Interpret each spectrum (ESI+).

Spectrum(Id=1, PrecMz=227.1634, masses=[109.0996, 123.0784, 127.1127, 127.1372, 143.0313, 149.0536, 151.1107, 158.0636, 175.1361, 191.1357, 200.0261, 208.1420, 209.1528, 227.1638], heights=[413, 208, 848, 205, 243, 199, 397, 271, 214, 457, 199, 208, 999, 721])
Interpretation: Composition C13H23O3+; not identified further. This scan alone may not settle the call. Much of the strong signal is not assigned to this ion. RT 3.0 min.

Spectrum(Id=2, PrecMz=591.3586, masses=[89.0604, 133.0862, 134.0913, 177.1105, 221.1412, 265.1670, 267.1486, 309.1403, 343.1040, 353.2154, 371.2212, 375.1240, 470.1530, 591.3578], heights=[418, 941, 114, 511, 177, 174, 124, 103, 98, 98, 143, 102, 96, 999], assignment=["C4H9O2+ (*CCOCCO)", "C6H13O3+ (*CCOCCOCCO)", "", "C8H17O4+ (*CCOCCOCCOCCO)", "", "", "", "", "", "C16H33O8+ (*CCOCCOCCOCCOCCOCCOCCOCCO)", "", "", "", "precursor"])
Interpretation: Likely HO-PEG13-OH, OCCOCCOCCOCCOCCOCCOCCOCCOCCOCCOCCOCCOCCO (C26H54O14, [M+H]+). Class: Organooxygen compounds. RT 3.1 min.
Structure candidates for C26H54O14 [M+H]+, most likely first: 85% HO-PEG13-OH, OCCOCCOCCOCCOCCOCCOCCOCCOCCOCCOCCOCCOCCO; 15% other

Spectrum(Id=3, PrecMz=343.1006, masses=[99.0486, 135.0877, 137.0577, 160.8095, 163.0739, 181.0491, 182.0509, 202.1048, 233.0663, 236.0701, 322.6543, 325.0842, 327.1530, 343.1014], heights=[95, 95, 258, 100, 197, 999, 202, 95, 86, 106, 83, 115, 105, 84], assignment=["", "", "", "", "C10H11O2+", "C9H9O4+", "", "", "C9H13O7+", "", "", "", "", "precursor"])
Interpretation: Best ion formula, uncertain: C15H19O9+. RT 3.0 min.

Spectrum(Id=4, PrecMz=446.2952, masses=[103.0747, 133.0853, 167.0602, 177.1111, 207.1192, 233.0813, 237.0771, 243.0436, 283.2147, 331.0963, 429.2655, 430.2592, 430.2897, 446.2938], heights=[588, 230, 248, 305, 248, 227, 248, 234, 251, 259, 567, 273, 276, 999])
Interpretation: Best ion formula, uncertain: C19H44NO10+. RT 3.0 min.

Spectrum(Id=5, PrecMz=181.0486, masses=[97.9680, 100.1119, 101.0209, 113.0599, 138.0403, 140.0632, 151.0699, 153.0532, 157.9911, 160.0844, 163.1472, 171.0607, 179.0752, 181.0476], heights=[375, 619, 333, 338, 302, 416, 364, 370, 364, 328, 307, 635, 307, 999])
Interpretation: Best ion formula, uncertain: C9H9O4+. Much of the strong signal is not assigned to this ion. RT 3.0 min.

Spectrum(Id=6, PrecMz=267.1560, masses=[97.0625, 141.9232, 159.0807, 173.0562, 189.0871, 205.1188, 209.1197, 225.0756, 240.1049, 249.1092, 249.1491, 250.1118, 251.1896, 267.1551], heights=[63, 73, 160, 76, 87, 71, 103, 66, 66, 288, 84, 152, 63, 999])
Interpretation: Best ion formula, uncertain: C13H24NaO4+. This ion alone may not settle the call. RT 3.0 min.

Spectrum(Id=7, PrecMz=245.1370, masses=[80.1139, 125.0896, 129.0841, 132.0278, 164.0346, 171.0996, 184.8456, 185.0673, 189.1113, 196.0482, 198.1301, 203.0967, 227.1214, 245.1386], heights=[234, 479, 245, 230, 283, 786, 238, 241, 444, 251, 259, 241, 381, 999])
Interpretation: Best ion formula, uncertain: C12H21O5+. Much of the strong signal is not assigned to this ion. RT 3.0 min.

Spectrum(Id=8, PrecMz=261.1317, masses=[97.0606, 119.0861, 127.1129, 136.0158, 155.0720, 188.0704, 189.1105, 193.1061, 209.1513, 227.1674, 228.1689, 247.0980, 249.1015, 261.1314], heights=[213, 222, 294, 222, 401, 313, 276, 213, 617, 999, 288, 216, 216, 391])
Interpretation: Small ions: 119.0861 C9H11+. RT 3.1 min.

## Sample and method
Species: Homo sapiens
MS platform: maXis
Clinical group: healthy
Method: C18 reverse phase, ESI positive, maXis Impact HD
Extract: ethanol-water (1:1)
Material: skin swab, ring finger
Title: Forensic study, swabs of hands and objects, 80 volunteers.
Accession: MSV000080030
